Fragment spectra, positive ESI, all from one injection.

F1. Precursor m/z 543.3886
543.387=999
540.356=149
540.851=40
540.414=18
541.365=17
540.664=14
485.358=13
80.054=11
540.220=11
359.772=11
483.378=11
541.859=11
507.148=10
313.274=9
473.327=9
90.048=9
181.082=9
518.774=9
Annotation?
Best ion formula, uncertain: C28H56NaO8+. This ion alone may not settle the call. Observed at 7.4 min.

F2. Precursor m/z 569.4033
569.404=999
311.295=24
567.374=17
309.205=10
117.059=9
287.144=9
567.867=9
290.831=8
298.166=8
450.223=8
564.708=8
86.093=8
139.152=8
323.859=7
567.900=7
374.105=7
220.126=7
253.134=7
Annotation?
Best ion formula, uncertain: C30H58NaO8+. A better scan would help confirm this. Observed at 7.5 min.

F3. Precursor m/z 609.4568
283.264=999 = C18H35O2+
284.266=146
606.395=117
609.457=111 = C32H65O10+ precursor
89.060=93 = C4H9O2+
177.112=73 = C8H17O4+
606.889=73
221.140=57
607.397=44
575.291=43
606.441=42
283.221=40
454.262=31
506.352=25
87.044=23
147.107=23
90.064=22
355.287=22
Which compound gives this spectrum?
Best ion formula, uncertain: C32H65O10+. A better scan would help confirm this. Confidence 0.74. Observed at 7.4 min.

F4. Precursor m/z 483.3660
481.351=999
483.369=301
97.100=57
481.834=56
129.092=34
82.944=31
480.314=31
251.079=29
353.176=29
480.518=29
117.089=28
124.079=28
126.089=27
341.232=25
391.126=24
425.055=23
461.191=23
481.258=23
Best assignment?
Best ion formula, uncertain: C28H51O6+. A better scan would help confirm this. Observed at 7.6 min.

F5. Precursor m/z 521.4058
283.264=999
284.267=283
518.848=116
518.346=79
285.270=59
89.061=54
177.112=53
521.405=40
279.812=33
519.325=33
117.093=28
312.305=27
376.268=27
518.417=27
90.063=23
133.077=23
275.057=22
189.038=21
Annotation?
Best ion formula, uncertain: C28H57O8+. A better scan would help confirm this. Observed at 7.4 min.

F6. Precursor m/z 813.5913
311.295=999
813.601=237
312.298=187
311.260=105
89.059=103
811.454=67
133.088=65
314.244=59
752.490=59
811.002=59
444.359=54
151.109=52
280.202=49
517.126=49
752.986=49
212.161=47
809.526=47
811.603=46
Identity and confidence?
Best ion formula, uncertain: C42H85O14+. A better scan would help confirm this. Observed at 7.8 min.

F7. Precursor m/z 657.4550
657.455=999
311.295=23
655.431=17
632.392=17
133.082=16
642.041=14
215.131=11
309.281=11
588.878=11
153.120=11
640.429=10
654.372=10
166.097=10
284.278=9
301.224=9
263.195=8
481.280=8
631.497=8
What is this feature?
Best ion formula, uncertain: C34H66NaO10+. A better scan would help confirm this. Observed at 7.5 min.

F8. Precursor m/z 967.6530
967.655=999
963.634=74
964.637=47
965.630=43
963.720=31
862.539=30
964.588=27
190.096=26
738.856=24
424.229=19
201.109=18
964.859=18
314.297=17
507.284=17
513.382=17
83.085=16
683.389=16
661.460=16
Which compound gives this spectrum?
Best ion formula, uncertain: C48H96NaO17+. This ion alone may not settle the call. Observed at 7.8 min.

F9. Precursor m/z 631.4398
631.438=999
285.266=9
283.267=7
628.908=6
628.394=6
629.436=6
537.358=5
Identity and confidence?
Best ion formula, uncertain: C32H64NaO10+. A better scan would help confirm this. Observed at 7.4 min.

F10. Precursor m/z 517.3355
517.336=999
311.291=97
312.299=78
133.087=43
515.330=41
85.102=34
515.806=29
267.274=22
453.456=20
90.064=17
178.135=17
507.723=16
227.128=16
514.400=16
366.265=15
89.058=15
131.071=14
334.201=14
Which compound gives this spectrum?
Best ion formula, uncertain: C27H49O9+. A better scan would help confirm this. Observed at 7.8 min.

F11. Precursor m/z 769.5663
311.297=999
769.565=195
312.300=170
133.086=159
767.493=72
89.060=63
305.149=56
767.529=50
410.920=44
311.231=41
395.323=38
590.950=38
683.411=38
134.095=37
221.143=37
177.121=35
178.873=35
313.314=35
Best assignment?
Best ion formula, uncertain: C40H81O13+. Observed at 7.9 min.

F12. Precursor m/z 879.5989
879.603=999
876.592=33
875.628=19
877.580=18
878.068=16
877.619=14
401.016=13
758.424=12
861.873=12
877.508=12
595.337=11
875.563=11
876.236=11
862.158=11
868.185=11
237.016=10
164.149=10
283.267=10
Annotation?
Best ion formula, uncertain: C44H88NaO15+. This ion alone may not settle the call. Observed at 7.8 min.

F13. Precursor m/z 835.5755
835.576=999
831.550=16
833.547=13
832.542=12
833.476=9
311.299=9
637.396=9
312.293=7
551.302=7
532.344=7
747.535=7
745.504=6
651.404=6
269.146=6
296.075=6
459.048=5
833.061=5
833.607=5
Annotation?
Best ion formula, uncertain: C42H84NaO14+. This ion alone may not settle the call. Observed at 7.9 min.

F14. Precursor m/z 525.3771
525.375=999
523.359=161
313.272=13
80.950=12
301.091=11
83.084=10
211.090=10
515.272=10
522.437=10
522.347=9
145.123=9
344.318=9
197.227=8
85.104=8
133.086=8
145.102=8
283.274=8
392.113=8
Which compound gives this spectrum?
Best ion formula, uncertain: C28H54NaO7+. A better scan would help confirm this. Observed at 7.6 min.

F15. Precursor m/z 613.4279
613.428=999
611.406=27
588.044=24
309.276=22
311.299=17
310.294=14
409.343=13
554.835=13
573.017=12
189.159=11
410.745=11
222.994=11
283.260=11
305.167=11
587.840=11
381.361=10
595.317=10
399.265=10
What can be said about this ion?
Best ion formula, uncertain: C32H62NaO9+. A better scan would help confirm this. Observed at 7.5 min.

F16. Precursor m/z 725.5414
311.294=999 = C20H39O2+
312.298=184
133.091=57
723.452=57
725.550=54
313.299=52
722.489=52
311.258=49 = C19H35O3+
177.112=47 = C8H17O4+
687.430=47
184.059=42
560.355=34
722.963=34
235.137=32
722.432=32
89.062=29
115.963=29
666.508=29
What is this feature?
Best ion formula, uncertain: C38H77O12+. This ion alone may not settle the call. Confidence 0.74. Observed at 7.9 min.

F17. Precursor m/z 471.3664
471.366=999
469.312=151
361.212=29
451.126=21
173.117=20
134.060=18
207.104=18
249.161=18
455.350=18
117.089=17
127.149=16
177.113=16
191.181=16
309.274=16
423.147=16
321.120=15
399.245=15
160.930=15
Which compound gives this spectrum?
Best ion formula, uncertain: C27H51O6+. A better scan would help confirm this. Observed at 7.4 min.

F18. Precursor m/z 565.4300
283.264=999 = C18H35O2+
284.266=277
562.367=134
563.353=54
565.433=48 = C30H61O9+ precursor
89.059=42 = C4H9O2+
285.276=42
562.883=41
135.040=26
415.353=26
85.103=26
177.108=25
561.496=24
368.354=23
282.251=23
561.906=22
280.780=21
334.247=21
What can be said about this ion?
Best ion formula, uncertain: C30H61O9+. A better scan would help confirm this. Confidence 0.76. Observed at 7.4 min.

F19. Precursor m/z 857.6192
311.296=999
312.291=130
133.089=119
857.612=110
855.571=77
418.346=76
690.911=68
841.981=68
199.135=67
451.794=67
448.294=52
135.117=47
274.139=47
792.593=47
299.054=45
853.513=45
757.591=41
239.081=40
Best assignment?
Best ion formula, uncertain: C44H89O15+. A better scan would help confirm this. Observed at 7.8 min.

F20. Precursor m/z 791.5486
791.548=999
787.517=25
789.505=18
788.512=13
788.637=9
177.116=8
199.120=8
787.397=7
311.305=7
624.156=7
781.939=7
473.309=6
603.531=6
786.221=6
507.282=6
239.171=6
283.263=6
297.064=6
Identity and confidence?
Ion formula C40H80NaO13+; adduct and structure open. This ion alone may not settle the call. Observed at 7.8 min.

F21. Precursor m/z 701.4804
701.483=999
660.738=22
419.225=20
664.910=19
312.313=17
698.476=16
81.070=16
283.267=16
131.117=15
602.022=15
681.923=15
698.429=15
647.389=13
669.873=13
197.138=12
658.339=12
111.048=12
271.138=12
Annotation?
Best ion formula, uncertain: C36H70NaO11+. A better scan would help confirm this. Observed at 7.5 min.

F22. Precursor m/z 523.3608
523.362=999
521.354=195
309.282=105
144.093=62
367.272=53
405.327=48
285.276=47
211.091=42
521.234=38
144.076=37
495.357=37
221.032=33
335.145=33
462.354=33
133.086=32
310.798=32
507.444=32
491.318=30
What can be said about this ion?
Best ion formula, uncertain: C28H52NaO7+. A better scan would help confirm this. Observed at 7.6 min.

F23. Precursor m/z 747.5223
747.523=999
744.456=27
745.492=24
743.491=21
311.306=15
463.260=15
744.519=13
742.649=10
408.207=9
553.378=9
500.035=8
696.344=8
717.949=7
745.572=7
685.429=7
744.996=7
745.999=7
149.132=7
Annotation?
Best ion formula, uncertain: C38H76NaO12+. A better scan would help confirm this. Observed at 7.9 min.

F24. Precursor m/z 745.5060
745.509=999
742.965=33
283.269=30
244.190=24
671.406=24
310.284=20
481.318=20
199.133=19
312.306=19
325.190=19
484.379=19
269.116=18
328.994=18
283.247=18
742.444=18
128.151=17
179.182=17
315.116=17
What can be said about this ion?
Ion formula C38H74NaO12+; adduct and structure open. A better scan would help confirm this. Observed at 7.5 min.

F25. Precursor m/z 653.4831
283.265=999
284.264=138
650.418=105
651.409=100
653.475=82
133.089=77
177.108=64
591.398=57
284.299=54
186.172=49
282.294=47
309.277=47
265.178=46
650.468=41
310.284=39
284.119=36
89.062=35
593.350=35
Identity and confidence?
Best ion formula, uncertain: C34H69O11+. Observed at 7.4 min.
